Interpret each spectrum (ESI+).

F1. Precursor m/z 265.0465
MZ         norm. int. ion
102.0373   144        C4H8NS+
148.0217   44         C8H6NS+
149.0294   119        C8H7NS+•
162.0372   42         C9H8NS+
175.0451   25
189.0480   35
194.0093   223        C9H8NS2+
203.0639   42         C11H11N2S+
204.0717   910        C11H12N2S+•
219.9887   168        C10H6NOS2+
222.0279   21
237.0516   999        C11H13N2S2+
265.0464   81         precursor
-> Tentative composition C12H13N2OS2+. Likely class: Benzothiazoles. (p = 0.59). Elutes at 3.2 min.
Possible structures for C12H12N2OS2 [M+H]+ (probability): CN(C)C=C(SC=O)c1nc2ccccc2s1 (in silico) (0.13); not listed (0.87)

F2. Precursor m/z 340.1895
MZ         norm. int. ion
137.1073   18
154.1228   92         C9H16NO+
169.1335   167
240.1020   637        C15H14NO2+
322.1803   520        C21H24NO2+
340.1908   999        precursor
-> Tentative composition C21H26NO3+. (p = 0.78). Elutes at 3.3 min.

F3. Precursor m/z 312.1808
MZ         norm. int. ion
107.0492   158        C7H7O+
121.0647   25
133.0648   95         C9H9O+
145.0647   33
145.1012   22
147.0804   116        C10H11O+
149.0598   45         C9H9O2+
163.1117   57         C11H15O+
173.0962   357
191.1067   999        C12H15O2+
-> Likely formula C16H22O5 ([M+NH4]+, ion C16H26NO5+). (p = 0.87). Elutes at 3.4 min.

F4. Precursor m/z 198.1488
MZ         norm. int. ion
83.0857    93         C6H11+
84.0445    713        C4H6NO+
88.0757    53         C4H10NO+
91.0543    41         C7H7+
100.1119   23
116.0706   731        C5H10NO2+
126.9553   26
170.1538   34         C10H20NO+
198.1488   999        precursor
-> Likely formula C11H19NO2 ([M+H]+, ion C11H20NO2+). (p = 0.90). Elutes at 3.2 min.

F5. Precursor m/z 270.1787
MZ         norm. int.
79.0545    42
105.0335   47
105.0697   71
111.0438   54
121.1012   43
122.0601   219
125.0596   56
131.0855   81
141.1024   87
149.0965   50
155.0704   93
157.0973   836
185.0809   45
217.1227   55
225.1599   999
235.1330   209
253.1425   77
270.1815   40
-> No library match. No formula scored well. Elutes at 3.4 min.

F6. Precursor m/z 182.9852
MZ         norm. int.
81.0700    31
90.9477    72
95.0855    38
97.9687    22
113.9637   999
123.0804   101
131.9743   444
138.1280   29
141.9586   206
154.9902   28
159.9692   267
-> Reads as inorganic or metal-containing ion. This scan alone may not settle the call. (p = 0.78). Elutes at 3.2 min.

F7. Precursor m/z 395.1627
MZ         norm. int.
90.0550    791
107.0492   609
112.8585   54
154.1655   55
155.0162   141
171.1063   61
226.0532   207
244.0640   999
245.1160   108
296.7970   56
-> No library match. Ranked ion formulas (unconfirmed): C19H27N2O5S+ (score 0.14, explains 80%). Low-mass fragments fit 90.0550 C3H8NO2+. Elutes at 3.3 min.

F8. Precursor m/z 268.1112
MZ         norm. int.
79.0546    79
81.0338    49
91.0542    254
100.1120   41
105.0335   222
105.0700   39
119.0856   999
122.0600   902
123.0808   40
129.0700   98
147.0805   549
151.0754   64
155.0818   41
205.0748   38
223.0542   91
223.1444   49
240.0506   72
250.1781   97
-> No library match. Ranked ion formulas (unconfirmed): C12H18N3O2S+ (score 0.45, explains 84%). Low-mass fragments fit 129.0700 C10H9+, 119.0856 C9H11+, 91.0542 C7H7+, 79.0546 C6H7+. Elutes at 3.2 min.

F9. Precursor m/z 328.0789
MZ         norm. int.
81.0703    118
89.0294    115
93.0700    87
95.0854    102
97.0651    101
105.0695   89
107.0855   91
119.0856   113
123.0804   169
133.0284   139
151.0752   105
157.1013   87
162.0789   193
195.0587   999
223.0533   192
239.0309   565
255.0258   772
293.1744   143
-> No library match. Ranked ion formulas (unconfirmed): C13H18N3O3S2+ (score 0.32, explains 96%). Low-mass fragments fit 119.0856 C9H11+, 107.0855 C8H11+, 105.0695 C8H9+, 97.0651 C6H9O+, 95.0854 C7H11+, 93.0700 C7H9+, 81.0703 C6H9+. Elutes at 3.4 min.

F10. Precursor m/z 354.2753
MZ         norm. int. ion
79.0546    58         C6H7+
81.0700    309        C6H9+
82.0653    260        C5H8N+
93.0700    61         C7H9+
96.0809    72         C6H10N+
99.0918    87         C5H11N2+
101.0597   117        C5H9O2+
112.0758   103        C6H10NO+
121.1012   95         C9H13+
123.1169   58         C9H15+
126.0914   112        C7H12NO+
138.1277   666        C9H16N+
154.1227   199        C9H16NO+
155.1539   40
169.1346   43         C9H17N2O+
183.1492   999        C10H19N2O+
201.1600   125        C10H21N2O2+
281.2226   64         C16H29N2O2+
-> Tentative composition C19H36N3O3+. (p = 0.56). Elutes at 3.2 min.

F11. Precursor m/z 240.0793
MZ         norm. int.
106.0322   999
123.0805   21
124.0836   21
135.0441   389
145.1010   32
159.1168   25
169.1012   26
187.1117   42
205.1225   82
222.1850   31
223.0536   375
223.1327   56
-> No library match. Ranked ion formulas (unconfirmed): C10H14N3O2S+ (score 0.66, explains 61%). If right, neutral C10H13N3O2S, [M+H]+. Assuming C10H14N3O2S+: peaks explained: 223.0536 C10H11N2O2S+, 135.0441 C8H7O2+, 106.0322 C3H8NOS+. Losses from the precursor: NH3 to 223.0536. Elutes at 3.3 min.

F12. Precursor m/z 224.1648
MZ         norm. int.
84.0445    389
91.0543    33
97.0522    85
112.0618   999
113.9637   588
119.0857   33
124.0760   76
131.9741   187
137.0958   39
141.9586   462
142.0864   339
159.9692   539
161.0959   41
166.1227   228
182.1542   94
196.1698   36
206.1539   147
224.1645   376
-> Tentative composition C13H22NO2+. This ion alone may not settle the call. Some main peaks are unassigned, so the spectrum may be mixed. Elutes at 3.1 min.

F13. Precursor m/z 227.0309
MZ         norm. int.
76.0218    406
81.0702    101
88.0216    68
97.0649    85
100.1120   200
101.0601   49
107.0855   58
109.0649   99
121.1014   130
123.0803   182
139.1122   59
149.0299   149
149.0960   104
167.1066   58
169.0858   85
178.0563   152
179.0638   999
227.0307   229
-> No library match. Ranked ion formulas (unconfirmed): C9H11N2OS2+ (score 0.73, explains 64%). If right, neutral C9H10N2OS2, [M+H]+. Assuming C9H11N2OS2+: fragments: 179.0638 C9H11N2S+, 109.0649 C7H9O+, 107.0855 C8H11+, 97.0649 C6H9O+, 88.0216 C3H6NS+, 81.0702 C6H9+, 76.0218 C2H6NS+. Elutes at 3.2 min.

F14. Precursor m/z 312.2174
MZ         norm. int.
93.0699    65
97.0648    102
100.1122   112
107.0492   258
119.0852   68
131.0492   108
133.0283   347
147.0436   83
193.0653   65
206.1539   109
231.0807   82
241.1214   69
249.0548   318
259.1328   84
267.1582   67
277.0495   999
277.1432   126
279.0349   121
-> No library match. No formula scored well. Low-mass fragments fit 119.0852 C9H11+, 100.1122 C6H14N+, 93.0699 C7H9+. Elutes at 3.3 min.

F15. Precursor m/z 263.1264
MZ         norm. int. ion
79.0545    21
95.0491    23
105.0336   85         C7H5O+
107.0491   190        C7H7O+
115.0543   26
121.1012   21
123.0806   30
125.0593   21
135.0441   23
157.0836   999        C6H14NaO3+
170.0893   23
217.1020   54
227.0860   24
245.0960   106
245.1174   40
263.1257   734        precursor
-> Tentative composition C13H20NaO4+. (p = 0.59). Elutes at 3.1 min.

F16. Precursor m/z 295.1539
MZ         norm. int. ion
107.0492   591        C7H7O+
121.0647   100        C8H9O+
123.0421   122
123.0806   164
133.0647   232        C9H9O+
145.0647   135        C10H9O+
145.1012   99         C11H13+
147.0806   338        C10H11O+
149.0599   135        C9H9O2+
157.0498   247        C7H9O4+
158.0532   268
163.1120   150        C11H15O+
173.0962   782        C12H13O+
179.0683   109
191.1068   999        C12H15O2+
195.0999   101
237.1101   276
295.1514   304        precursor
-> Likely formula C16H22O5 ([M+H]+, ion C16H23O5+). (p = 0.74). Elutes at 3.4 min.

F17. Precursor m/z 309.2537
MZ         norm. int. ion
83.0493    140        C5H7O+
95.0497    77         C6H7O+
95.0860    83         C7H11+
97.0648    120        C6H9O+
121.1011   99         C9H13+
123.0805   123
123.1163   83         C9H15+
138.1277   999        C9H16N+
140.1076   63         C8H14NO+
145.1010   85         C11H13+
154.1227   611        C9H16NO+
155.1304   76
159.1167   63         C12H15+
179.0678   67
237.1097   95
251.1248   108
252.1943   74
309.2516   263        precursor
-> Likely formula C18H32N2O2 ([M+H]+, ion C18H33N2O2+). (p = 0.81). Elutes at 3.1 min.

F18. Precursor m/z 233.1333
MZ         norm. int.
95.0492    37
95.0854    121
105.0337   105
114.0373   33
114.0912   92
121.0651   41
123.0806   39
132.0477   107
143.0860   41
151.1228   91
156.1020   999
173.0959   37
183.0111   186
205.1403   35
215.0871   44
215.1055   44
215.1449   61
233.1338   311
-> Tentative composition C18H17+. The call may need more than this one scan. Some main peaks are unassigned, so the spectrum may be mixed. Elutes at 3.2 min.

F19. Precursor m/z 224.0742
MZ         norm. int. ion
91.0542    175        C7H7+
100.1120   54
113.9637   169        C3NO2S+
119.0492   769        C8H7O+
125.0599   19
131.9741   42
137.0598   223        C8H9O2+
141.9587   110
142.1341   50
159.9693   127
164.1069   78         C10H14NO+
167.9934   17
182.0092   17
224.0742   999        precursor
-> Tentative composition C11H14NO2S+. (p = 0.74). Elutes at 3.3 min.

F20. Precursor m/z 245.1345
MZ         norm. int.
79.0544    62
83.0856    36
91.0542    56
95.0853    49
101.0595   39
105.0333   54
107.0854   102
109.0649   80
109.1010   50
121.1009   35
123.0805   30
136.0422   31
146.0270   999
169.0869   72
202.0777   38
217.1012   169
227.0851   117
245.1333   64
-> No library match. No formula scored well. Low-mass fragments fit 107.0854 C8H11+, 91.0542 C7H7+, 79.0544 C6H7+. Elutes at 3.3 min.

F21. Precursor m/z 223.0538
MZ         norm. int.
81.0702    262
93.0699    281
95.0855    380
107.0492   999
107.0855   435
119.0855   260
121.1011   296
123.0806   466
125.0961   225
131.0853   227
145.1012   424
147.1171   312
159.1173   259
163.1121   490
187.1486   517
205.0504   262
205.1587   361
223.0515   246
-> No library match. No formula scored well. Low-mass fragments fit 131.0853 C10H11+, 119.0855 C9H11+, 107.0855 C8H11+, 95.0855 C7H11+, 93.0699 C7H9+, 81.0702 C6H9+. Elutes at 3.3 min.

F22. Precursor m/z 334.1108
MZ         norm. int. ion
97.0647    206        C6H9O+
99.0440    79         C5H7O2+
101.0598   100        C5H9O2+
107.0492   999        C7H7O+
109.0649   75         C7H9O+
111.0806   66         C7H11O+
113.0598   150        C6H9O2+
115.0756   131        C6H11O2+
122.0269   225        C3H8NO2S+
123.0803   88
139.0212   622        C7H7OS+
166.9859   701
167.9890   472
169.0856   82         C9H13O3+
178.0861   372        C10H12NO2+
228.0691   362        C10H14NO3S+
261.0518   58
299.1304   86
-> Tentative composition C17H20NO4S+. (p = 0.83). Elutes at 3.3 min.

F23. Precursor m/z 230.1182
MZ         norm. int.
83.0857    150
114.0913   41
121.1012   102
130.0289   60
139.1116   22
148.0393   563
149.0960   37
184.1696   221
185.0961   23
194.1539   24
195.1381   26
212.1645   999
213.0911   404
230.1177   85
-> Tentative composition C14H16NO2+. This ion alone may not settle the call. Some main peaks are unassigned, so the spectrum may be mixed. Elutes at 3.2 min.

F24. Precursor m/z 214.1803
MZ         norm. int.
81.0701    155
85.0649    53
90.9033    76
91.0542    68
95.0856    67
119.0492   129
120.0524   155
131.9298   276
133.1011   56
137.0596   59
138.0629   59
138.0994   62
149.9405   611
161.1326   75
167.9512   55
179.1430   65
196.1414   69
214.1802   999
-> Composition C12H24NO2+; not identified further. This scan alone may not settle the call. Some main peaks are unassigned, so the spectrum may be mixed. Elutes at 3.4 min.

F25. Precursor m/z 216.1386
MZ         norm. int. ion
83.0855    34         C6H11+
106.0651   19
114.0915   37         C6H12NO+
128.1069   27         C7H14NO+
133.9268   24
134.0600   564        C8H8NO+
135.1167   18
142.1225   15
151.9374   56
181.1221   17
198.1852   221
216.1385   999        precursor
-> Likely formula C14H17NO ([M+H]+, ion C14H18NO+). (p = 0.74). Elutes at 3.3 min.
Possible structures for C14H17NO [M+H]+ (probability): 3-cyclohexyl-1H-indol-5-ol, Oc1ccc2[nH]cc(C3CCCCC3)c2c1 (0.08); 6-cyclohexyl-1,3-dihydroindol-2-one, O=C1Cc2ccc(C3CCCCC3)cc2N1 (0.04); not listed (0.88)

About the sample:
Organism or sample type: Marinobacter
Instrument: Q Exactive
Preparation in this study: C18 reversed-phase UHPLC on a Thermo Q Exactive, positive polarity data-dependent MS/MS.
Treatment: iron 3 mM
Study: Bacterial inhibitory zone exp 20190118
Tags: bacteria
Repository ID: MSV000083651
